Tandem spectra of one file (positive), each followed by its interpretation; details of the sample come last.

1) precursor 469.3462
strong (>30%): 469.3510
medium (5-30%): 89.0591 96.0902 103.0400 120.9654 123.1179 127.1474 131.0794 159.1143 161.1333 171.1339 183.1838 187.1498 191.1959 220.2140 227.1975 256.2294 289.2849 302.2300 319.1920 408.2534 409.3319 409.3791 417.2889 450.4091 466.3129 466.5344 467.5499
Low-mass fragments fit 127.1474 C9H19+, 89.0591 C4H9O2+. No formula scored well. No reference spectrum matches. Retention 473 s.

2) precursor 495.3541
strong (>30%): 311.2957 [C20H39O2+]
medium (5-30%): 89.0597 133.0862 177.1125 312.2989
weak (<5%): 155.1001 221.1385
Ion formula probably C24H52N2O6P+. This scan alone may not settle the call. (p = 0.78). Retention 474 s.

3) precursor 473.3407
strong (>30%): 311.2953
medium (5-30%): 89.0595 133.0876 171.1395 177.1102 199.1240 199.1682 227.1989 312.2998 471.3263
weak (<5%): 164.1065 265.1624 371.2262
Low-mass fragments fit 89.0595 C4H9O2+. Ranked ion formulas (unconfirmed): C25H49N2O4S+ (score 0.11, explains 59%). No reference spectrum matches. Retention 474 s.

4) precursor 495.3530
strong (>30%): 311.2955 [C20H39O2+]
medium (5-30%): 89.0601 133.0855 177.1123 221.1402 312.2987
Ion formula probably C24H52N2O6P+. This scan alone may not settle the call. (p = 0.73). Retention 475 s.

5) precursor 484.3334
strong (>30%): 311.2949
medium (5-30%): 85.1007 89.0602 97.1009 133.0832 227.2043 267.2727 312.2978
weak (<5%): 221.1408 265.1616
Low-mass fragments fit 97.1009 C7H13+, 89.0602 C4H9O2+, 85.1007 C6H13+. No formula scored well. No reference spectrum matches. Retention 475 s.

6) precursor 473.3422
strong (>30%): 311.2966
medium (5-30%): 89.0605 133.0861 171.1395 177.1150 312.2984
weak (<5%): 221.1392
Low-mass fragments fit 89.0605 C4H9O2+. No formula scored well. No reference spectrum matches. Retention 475 s.

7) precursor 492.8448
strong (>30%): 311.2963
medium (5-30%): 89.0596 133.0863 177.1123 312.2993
Low-mass fragments fit 89.0596 C4H9O2+. No formula scored well. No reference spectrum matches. Retention 476 s.

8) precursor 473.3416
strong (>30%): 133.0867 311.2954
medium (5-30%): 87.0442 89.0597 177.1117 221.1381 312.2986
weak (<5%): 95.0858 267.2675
Low-mass fragments fit 89.0597 C4H9O2+, 87.0442 C4H7O2+. No formula scored well. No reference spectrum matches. Retention 477 s.

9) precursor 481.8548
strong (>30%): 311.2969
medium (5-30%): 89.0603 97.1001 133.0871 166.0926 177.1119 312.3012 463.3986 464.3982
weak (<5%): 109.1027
Low-mass fragments fit 97.1001 C7H13+, 89.0603 C4H9O2+. No formula scored well. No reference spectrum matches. Retention 477 s.

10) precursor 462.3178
strong (>30%): 311.2951 [C20H39O2+]
medium (5-30%): 81.0693 [C6H9+] 89.0599 95.0848 [C7H11+] 133.0896 144.0758 169.1999 227.2018 267.2691 [C18H35O+] 283.2661 312.2974 329.1848 403.2199 459.2855
weak (<5%): 91.0678 98.9871 149.1364 153.1621 229.2096 275.2390 405.2940
Ion formula probably C27H44NO5+. This scan alone may not settle the call. (p = 0.80). Retention 477 s.
Possible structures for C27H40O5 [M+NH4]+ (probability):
CC1CCC2(OC1)OC1CC3C4CCC5CC(O)CCC5(C)C4C(=O)C(=O)C3(C)C1C2C: 0.10
CC1COC2(OC3CC4C5CCC6CC(O)CCC6(C)C5CC(=O)C4(C)C3C2C)C(=O)C1: 0.07
Nummularogenin, CC1CCC2(OC1)OC1CC3C4CCC5CC(O)C(=O)CC5(C)C4CC(=O)C3(C)C1C2C: 0.06
none of these: 0.77

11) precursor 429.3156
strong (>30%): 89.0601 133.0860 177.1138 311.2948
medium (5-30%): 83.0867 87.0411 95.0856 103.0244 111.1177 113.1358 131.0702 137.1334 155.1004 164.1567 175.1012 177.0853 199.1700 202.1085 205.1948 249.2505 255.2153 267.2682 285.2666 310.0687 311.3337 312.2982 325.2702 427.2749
Low-mass fragments fit 95.0856 C7H11+, 89.0601 C4H9O2+. No formula scored well. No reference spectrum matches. Retention 478 s.

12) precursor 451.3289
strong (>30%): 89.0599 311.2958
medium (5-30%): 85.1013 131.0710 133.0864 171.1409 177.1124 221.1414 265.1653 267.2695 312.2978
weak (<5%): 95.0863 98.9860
Low-mass fragments fit 131.0710 C6H11O3+, 89.0599 C4H9O2+, 85.1013 C6H13+. No formula scored well. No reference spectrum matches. Retention 478 s.

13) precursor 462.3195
strong (>30%): 311.2951 [C20H39O2+]
medium (5-30%): 89.0591 110.1107 133.0791 239.1564 267.2693 [C18H35O+] 283.2652 312.3002
weak (<5%): 80.0533 109.1006 [C8H13+] 166.0906 188.1064 [C12H14NO+] 219.2140 240.1615 249.2608 284.2663 310.8954 384.3186
Ion formula probably C27H44NO5+. This scan alone may not settle the call. (p = 0.86). Retention 478 s.
Possible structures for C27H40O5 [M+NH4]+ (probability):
Nummularogenin, CC1CCC2(OC1)OC1CC3C4CCC5CC(O)C(=O)CC5(C)C4CC(=O)C3(C)C1C2C: 0.11
CC1CCC2(OC1)OC1CC3C4CCC5CC(O)CCC5(C)C4C(=O)C(=O)C3(C)C1C2C: 0.08
CC1COC2(OC3CC4C5CCC6CC(O)CCC6(C)C5CC(=O)C4(C)C3C2C)C(=O)C1: 0.07
Kammogenin, CC1CCC2(OC1)OC1CC3C4CC=C5CC(O)C(O)CC5(C)C4CC(=O)C3(C)C1C2C: 0.06
CC1CCC2(OC1)OC1CC3C4CCC5=CC(O)C(O)CC5(C)C4CC(=O)C3(C)C1C2C: 0.04
none of these: 0.64

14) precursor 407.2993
strong (>30%): 89.0588 [C4H9O2+] 311.2954 [C20H39O2+]
medium (5-30%): 81.0703 [C6H9+] 82.0277 83.0816 85.0997 90.0641 109.1079 111.1148 127.1524 131.0795 133.0843 173.1273 177.1189 225.2116 243.2013 264.2709 267.2420 267.2690 [C18H35O+] 267.2966 268.2682 269.2789 312.2979 327.2168 [C18H31O5+] 404.7650 405.2247 405.2768 405.3430
Ion formula probably C21H43O7+. This scan alone may not settle the call. (p = 0.80). Retention 479 s.

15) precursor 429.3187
strong (>30%): 311.2957 [C20H39O2+]
medium (5-30%): 89.0600 111.1156 [C8H15+] 133.0853 171.1377 [C10H19O2+] 311.2492 312.3005
weak (<5%): 131.0685 221.1347 227.2046 426.7743
Ion formula probably C24H45O6+. This scan alone may not settle the call. (p = 0.76). Retention 480 s.

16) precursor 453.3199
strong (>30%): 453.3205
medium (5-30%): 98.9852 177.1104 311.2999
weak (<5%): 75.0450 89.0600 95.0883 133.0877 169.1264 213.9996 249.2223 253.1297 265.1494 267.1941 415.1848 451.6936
Ion formula probably C26H45O6+. This scan alone may not settle the call. Retention 484 s.

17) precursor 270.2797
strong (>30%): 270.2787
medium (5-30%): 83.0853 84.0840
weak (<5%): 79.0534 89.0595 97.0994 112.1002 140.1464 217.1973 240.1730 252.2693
Ion formula probably C17H36NO+. This scan alone may not settle the call. Retention 487 s.

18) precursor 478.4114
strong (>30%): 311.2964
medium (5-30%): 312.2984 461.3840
Ion formula C26H56NO6+; adduct and structure open. Some main peaks are unassigned, so the spectrum may be mixed. Retention 489 s.

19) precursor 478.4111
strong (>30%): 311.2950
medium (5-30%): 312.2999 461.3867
Ion formula C26H56NO6+; adduct and structure open. Some main peaks are unassigned, so the spectrum may be mixed. Retention 490 s.

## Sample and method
Organism or sample type: Homo sapiens
Acquired on: maXis
Preparation in this study: Dry fecal swabs extracted in 90% ethanol, resuspended in 50% methanol; reverse-phase C18 LC, positive electrospray, qTOF (maXis).
Study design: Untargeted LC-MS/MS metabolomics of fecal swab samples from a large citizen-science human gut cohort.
Material: feces
Clinical group: unhealthy (not otherwise specified)
Extract: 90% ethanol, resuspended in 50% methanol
Study: AmericanGut3K dataset
